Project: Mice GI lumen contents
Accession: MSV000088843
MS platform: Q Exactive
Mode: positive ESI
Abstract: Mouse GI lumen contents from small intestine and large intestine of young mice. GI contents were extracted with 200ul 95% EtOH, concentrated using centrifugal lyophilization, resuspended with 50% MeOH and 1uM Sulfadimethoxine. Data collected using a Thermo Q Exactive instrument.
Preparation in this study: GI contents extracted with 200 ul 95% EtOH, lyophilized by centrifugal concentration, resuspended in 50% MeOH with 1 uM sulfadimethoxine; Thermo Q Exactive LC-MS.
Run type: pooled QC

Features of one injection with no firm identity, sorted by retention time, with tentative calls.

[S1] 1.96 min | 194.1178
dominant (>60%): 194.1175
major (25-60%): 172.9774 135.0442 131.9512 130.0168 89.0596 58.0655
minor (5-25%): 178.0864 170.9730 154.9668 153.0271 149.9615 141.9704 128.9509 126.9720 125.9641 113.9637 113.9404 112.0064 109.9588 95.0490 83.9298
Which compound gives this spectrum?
Best ion formula, uncertain: C11H16NO2+. This scan alone may not settle the call.

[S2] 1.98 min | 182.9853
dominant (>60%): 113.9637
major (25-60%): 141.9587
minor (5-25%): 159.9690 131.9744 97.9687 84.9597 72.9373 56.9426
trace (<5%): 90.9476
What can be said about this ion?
Likely inorganic or metal-containing ion. (p = 0.80)

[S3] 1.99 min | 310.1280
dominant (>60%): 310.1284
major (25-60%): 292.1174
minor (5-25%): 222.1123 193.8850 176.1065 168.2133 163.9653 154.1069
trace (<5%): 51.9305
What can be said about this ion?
Assigned ions: 292.1174 C15H18NO5+, 222.1123 C12H16NO3+. Best ion formula, uncertain: C15H20NO6+. (p = 0.52).
Possible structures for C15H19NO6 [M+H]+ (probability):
CCC1Oc2c(OC)cc(CO)cc2N(CC(=O)OC)C1=O, p=0.10
something else, p=0.90

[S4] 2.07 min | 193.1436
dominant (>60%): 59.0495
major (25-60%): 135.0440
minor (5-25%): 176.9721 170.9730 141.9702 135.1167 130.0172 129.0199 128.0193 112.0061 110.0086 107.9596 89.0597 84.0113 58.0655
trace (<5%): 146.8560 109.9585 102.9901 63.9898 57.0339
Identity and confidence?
Best ion formula, uncertain: C9H21O4+. The call may need more than this one scan. Much of the strong signal is not assigned to this ion.

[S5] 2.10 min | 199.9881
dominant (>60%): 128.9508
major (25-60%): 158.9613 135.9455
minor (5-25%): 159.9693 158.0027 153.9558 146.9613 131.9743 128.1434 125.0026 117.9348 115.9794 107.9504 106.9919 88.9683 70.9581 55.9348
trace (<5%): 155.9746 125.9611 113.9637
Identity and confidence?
Likely inorganic or metal-containing ion. (p = 0.80)

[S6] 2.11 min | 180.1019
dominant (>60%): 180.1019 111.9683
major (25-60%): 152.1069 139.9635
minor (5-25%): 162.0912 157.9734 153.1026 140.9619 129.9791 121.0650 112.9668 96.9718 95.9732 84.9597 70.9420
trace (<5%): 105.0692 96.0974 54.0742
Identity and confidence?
Fragments: 162.0912 C10H12NO+, 152.1069 C9H14NO+, 121.0650 C8H9O+, 105.0692 C8H9+. C10H14NO2+; most likely C10H13NO2 as [M+H]+. No structure assigned.

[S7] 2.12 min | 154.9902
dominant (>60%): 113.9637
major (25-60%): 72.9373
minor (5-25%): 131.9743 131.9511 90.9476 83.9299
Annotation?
Likely inorganic or metal-containing ion. (p = 0.80)

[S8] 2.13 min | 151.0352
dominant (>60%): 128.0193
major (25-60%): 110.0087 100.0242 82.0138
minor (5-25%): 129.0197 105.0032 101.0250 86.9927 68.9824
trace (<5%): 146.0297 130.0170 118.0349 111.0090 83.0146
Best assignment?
Probably not a sample metabolite as such: magnesium adduct ion, MgC5H7N2O2+. (p = 0.79)

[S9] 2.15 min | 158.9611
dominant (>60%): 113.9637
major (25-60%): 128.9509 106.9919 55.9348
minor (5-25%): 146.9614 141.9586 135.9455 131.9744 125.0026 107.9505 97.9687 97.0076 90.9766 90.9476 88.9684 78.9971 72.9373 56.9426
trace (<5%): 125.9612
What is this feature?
Likely inorganic or metal-containing ion. (p = 0.80)

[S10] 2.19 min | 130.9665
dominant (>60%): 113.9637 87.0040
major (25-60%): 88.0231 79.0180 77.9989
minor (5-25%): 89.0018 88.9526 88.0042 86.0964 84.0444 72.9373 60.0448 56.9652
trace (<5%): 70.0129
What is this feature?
Probably not a sample metabolite as such: iron adduct ion, FeC2H5NO2+. This scan alone may not settle the call. (p = 0.95)

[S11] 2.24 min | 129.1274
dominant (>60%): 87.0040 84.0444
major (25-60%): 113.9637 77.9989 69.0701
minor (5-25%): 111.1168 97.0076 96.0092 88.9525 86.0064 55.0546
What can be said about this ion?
Fragment formulas: 111.1168 C8H15+, 69.0701 C5H9+, 55.0546 C4H7+. C8H17O+; most likely C8H16O as [M+H]+. No structure assigned. Much of the strong signal is not assigned to this ion.

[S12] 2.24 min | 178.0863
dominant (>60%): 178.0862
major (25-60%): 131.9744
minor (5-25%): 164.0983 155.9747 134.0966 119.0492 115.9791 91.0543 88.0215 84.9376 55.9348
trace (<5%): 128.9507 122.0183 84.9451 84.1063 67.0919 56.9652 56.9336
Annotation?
Ion formula C10H12NO2+; adduct and structure open. This scan alone may not settle the call.

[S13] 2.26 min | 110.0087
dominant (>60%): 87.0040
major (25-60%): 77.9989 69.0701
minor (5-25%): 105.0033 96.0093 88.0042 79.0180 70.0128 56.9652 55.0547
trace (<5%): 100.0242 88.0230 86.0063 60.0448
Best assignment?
Probably not a sample metabolite as such: magnesium adduct ion, MgC3H4NO2+. This scan alone may not settle the call. (p = 0.92)

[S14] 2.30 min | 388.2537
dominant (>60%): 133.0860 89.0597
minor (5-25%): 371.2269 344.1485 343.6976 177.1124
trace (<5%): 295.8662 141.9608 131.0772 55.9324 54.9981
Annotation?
Fragments: 177.1124 C8H17O4+, 133.0860 C6H13O3+, 89.0597 C4H9O2+. [M+NH4]+ of C16H34O9, probably Octaethylene glycol, OCCOCCOCCOCCOCCOCCOCCOCCO. Class: Organooxygen compounds. (p = 0.89).
Possible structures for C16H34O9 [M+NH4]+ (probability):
Octaethylene glycol, OCCOCCOCCOCCOCCOCCOCCOCCO, p=0.89
something else, p=0.11

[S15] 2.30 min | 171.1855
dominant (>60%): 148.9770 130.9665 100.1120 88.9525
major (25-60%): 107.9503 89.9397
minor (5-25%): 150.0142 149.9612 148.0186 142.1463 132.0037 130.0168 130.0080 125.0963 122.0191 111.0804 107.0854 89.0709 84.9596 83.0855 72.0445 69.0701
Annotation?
Main product ions: 100.1120 C6H14N+, 83.0855 C6H11+. C10H23N2+; most likely C10H22N2 as [M+H]+. No structure assigned. Much of the strong signal is not assigned to this ion.

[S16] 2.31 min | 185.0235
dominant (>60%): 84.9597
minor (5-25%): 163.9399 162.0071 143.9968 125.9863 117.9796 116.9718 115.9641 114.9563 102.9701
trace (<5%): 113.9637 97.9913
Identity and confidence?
Likely inorganic or metal-containing ion. (p = 0.80)

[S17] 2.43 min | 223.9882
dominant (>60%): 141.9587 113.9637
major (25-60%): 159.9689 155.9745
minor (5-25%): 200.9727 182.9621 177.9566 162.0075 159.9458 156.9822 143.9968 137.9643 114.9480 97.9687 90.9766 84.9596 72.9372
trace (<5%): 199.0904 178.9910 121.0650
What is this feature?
Likely inorganic or metal-containing ion. (p = 0.80)

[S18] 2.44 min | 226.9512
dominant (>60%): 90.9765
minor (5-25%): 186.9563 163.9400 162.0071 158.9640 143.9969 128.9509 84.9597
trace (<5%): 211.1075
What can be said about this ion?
Likely inorganic or metal-containing ion. (p = 0.80)

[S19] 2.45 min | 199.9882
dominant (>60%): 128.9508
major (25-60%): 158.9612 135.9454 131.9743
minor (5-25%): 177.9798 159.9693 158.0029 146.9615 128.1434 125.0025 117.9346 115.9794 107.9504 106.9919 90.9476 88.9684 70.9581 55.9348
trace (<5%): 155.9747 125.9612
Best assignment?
Likely inorganic or metal-containing ion. (p = 0.80)

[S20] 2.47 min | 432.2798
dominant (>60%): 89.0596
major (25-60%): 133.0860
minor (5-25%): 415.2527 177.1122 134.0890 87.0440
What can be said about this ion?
Fragments: 177.1122 C8H17O4+, 133.0860 C6H13O3+, 89.0596 C4H9O2+. [M+NH4]+ of C18H38O10, probably Nonaethylene glycol, OCCOCCOCCOCCOCCOCCOCCOCCOCCO. (p = 0.87).
Possible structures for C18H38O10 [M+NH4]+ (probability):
Nonaethylene glycol, OCCOCCOCCOCCOCCOCCOCCOCCOCCO, p=0.87
something else, p=0.13

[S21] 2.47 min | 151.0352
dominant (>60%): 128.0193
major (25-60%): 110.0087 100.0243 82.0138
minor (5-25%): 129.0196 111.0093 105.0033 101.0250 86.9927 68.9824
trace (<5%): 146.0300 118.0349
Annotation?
Probably not a sample metabolite as such: magnesium adduct ion, MgC5H7N2O2+. (p = 0.79)

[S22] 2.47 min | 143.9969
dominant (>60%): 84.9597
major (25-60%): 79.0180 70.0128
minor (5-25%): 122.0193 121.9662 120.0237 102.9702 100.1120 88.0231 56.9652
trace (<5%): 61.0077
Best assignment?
Likely inorganic or metal-containing ion. This scan alone may not settle the call. (p = 0.78)
